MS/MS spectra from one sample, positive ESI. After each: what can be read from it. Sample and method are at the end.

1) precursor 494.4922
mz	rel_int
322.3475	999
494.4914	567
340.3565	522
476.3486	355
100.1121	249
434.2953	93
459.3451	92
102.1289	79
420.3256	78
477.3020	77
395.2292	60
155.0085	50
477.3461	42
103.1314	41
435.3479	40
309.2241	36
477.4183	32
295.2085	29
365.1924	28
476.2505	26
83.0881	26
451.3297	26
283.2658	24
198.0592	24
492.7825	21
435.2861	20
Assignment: Ion formula probably C32H64NO2+. RT = 225 s.
Assigned peaks: 100.1121 = C6H14N+ | 102.1289 = C6H16N+ | 322.3475 = C22H44N+ (C10H20O2 lost) | 340.3565 = C22H46NO+ (C10H18O lost) | 494.4914 = C32H64NO2+ precursor

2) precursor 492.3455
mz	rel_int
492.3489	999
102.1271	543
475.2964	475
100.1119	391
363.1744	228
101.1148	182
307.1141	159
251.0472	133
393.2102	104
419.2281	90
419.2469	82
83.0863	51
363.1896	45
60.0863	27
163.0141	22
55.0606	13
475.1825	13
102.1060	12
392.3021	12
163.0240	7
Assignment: Low-mass fragments fit 100.1119 C6H14N+, 83.0863 C6H11+. RT = 219 s

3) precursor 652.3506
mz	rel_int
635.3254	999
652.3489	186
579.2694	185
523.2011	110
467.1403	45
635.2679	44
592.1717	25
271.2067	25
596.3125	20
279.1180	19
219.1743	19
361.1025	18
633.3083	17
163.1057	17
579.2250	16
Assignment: Ion formula probably C34H56NO7P2+. RT = 223 s.
Assigned peaks: 467.1403 = C22H29O7P2+ (C12H27N lost) | 523.2011 = C26H37O7P2+ (C8H19N lost) | 635.3254 = C34H53O7P2+ (NH3 lost) | 652.3489 = C34H56NO7P2+ precursor

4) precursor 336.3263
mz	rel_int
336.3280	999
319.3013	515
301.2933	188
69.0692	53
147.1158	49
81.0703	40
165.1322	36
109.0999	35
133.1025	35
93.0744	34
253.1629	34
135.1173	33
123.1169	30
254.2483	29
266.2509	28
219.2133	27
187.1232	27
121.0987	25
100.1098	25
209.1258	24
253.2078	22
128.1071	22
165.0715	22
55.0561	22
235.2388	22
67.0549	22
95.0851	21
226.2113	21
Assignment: Ion formula probably C22H42NO+. RT = 226 s.
Assigned peaks: 67.0549 = C5H7+ | 69.0692 = C5H9+ | 81.0703 = C6H9+ | 95.0851 = C7H11+ | 123.1169 = C9H15+ | 128.1071 = C7H14NO+ | 133.1025 = C10H13+ | 135.1173 = C10H15+ | 254.2483 = C16H32NO+ (C6H10 lost) | 319.3013 = C22H39O+ (NH3 lost) | 336.3280 = C22H42NO+ precursor

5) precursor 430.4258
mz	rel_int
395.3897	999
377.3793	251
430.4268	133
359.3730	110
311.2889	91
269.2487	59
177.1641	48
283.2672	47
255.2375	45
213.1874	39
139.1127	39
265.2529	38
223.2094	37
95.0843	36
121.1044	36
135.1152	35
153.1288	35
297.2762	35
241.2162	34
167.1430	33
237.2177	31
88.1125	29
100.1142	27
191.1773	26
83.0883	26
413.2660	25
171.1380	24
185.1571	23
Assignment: C26H56NO3+; most likely C26H52O3 as [M+NH4]+. No structure assigned. This scan alone may not settle the call. RT = 219 s.
Ranked candidates for C26H52O3 [M+NH4]+: 15-hydroxyhexacosanoic acid, CCCCCCCCCCCC(O)CCCCCCCCCCCCCC(=O)O (5%) | 14-hydroxyhexacosanoic acid, CCCCCCCCCCCCC(O)CCCCCCCCCCCCC(=O)O (5%) | something else (90%)
Assigned peaks: 177.1641 = C13H21+ | 377.3793 = C26H49O+ (2 H2O + NH3 lost) | 395.3897 = C26H51O2+ (H2O + NH3 lost) | 430.4268 = C26H56NO3+ precursor

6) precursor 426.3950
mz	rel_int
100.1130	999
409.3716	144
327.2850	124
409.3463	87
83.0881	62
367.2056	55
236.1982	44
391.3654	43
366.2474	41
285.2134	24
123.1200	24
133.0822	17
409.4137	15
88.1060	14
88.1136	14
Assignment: C26H52NO3+; most likely C26H51NO3 as [M+H]+. No structure assigned. This scan alone may not settle the call. RT = 222 s.
Assigned peaks: 100.1130 = C6H14N+

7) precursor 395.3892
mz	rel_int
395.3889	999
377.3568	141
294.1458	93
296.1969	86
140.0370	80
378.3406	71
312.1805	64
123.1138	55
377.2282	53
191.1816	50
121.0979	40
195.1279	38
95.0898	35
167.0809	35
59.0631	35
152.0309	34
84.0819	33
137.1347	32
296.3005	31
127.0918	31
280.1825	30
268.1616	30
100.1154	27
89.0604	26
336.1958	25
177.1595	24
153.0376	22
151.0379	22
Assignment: Low-mass fragments fit 89.0604 C4H9O2+, 84.0819 C5H10N+. RT = 222 s

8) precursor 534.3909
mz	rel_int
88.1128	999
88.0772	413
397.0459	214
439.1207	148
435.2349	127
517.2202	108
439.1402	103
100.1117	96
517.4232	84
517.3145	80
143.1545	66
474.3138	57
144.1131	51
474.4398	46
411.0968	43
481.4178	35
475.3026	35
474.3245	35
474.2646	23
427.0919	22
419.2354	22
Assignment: Low-mass fragments fit 144.1131 C6H14N3O+, 143.1545 C8H19N2+, 100.1117 C6H14N+, 88.1128 C5H14N+. RT = 220 s

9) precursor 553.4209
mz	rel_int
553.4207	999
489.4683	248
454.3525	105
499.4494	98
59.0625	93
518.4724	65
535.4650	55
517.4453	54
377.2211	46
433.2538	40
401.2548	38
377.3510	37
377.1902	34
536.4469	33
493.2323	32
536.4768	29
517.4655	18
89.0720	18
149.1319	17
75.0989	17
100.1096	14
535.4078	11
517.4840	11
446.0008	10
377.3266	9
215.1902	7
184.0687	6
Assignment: Precursor loses HCl to 517.4453. Low-mass fragments fit 89.0720 C3H9N2O+. RT = 230 s

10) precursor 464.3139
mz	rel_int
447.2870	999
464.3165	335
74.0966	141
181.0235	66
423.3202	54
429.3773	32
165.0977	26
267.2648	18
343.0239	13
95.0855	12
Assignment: Precursor loses NH3 to 447.2870. Low-mass fragments fit 74.0966 C4H12N+. RT = 219 s

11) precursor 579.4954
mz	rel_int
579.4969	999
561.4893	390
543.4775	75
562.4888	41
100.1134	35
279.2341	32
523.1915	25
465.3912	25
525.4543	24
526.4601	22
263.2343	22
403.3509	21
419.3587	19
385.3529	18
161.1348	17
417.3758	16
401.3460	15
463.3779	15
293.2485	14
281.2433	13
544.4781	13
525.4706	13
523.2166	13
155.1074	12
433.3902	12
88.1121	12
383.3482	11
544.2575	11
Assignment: Ion formula probably C36H67O5+. This scan alone may not settle the call. RT = 227 s.
Ranked candidates for C36H66O5 [M+H]+: CCCCCCC(O)CC=CCCCCCCCC(=O)OC(=O)CCCCCCCC=CCC(O)CCCCCC (8%) | something else (92%)
Assigned peaks: 279.2341 = C18H31O2+ | 525.4543 = C32H61O5+ (C4H6 lost) | 543.4775 = C36H63O3+ (2 H2O lost) | 561.4893 = C36H65O4+ (H2O lost) | 579.4969 = C36H67O5+ precursor

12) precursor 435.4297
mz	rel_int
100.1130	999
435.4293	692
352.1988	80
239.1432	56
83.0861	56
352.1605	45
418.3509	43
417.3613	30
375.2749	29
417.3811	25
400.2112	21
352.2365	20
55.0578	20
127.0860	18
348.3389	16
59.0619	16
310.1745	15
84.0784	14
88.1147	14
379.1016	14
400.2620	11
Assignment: Low-mass fragments fit 100.1130 C6H14N+, 83.0861 C6H11+. Ranked ion formulas (unconfirmed): C28H55N2O+ (39% of fragment height). RT = 226 s

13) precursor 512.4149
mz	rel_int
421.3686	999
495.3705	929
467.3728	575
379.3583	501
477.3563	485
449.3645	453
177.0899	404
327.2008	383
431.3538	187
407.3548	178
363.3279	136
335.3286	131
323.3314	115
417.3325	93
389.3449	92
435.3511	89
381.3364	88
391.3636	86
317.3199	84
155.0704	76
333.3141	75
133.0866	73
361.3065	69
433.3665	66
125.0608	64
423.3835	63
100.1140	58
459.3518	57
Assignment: Ion formula probably C26H58NO8+. This scan alone may not settle the call. RT = 226 s

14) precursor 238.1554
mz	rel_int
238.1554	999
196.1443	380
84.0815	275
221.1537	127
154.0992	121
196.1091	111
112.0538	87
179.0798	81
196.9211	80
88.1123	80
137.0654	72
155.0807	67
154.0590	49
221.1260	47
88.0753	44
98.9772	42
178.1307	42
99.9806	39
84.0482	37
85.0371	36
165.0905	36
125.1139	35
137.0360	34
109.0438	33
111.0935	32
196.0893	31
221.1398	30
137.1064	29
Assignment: Ion formula probably C12H20N3O2+. RT = 224 s.
Assigned peaks: 84.0815 = C5H10N+ (C7H10N2O2 lost) | 88.0753 = C4H10NO+ (C8H10N2O lost) | 88.1123 = C5H14N+ (C7H6N2O2 lost) | 196.1091 = C9H14N3O2+ (C3H6 lost) | 196.1443 = C10H18N3O+ (C2H2O lost) | 221.1537 = C12H19N3O+• | 238.1554 = C12H20N3O2+ precursor

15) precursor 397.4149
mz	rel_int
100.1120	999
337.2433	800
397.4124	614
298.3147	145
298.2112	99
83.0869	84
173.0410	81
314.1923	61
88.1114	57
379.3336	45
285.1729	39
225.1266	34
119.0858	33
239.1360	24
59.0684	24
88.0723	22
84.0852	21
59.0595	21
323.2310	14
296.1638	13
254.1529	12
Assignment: Low-mass fragments fit 100.1120 C6H14N+, 88.1114 C5H14N+. RT = 219 s

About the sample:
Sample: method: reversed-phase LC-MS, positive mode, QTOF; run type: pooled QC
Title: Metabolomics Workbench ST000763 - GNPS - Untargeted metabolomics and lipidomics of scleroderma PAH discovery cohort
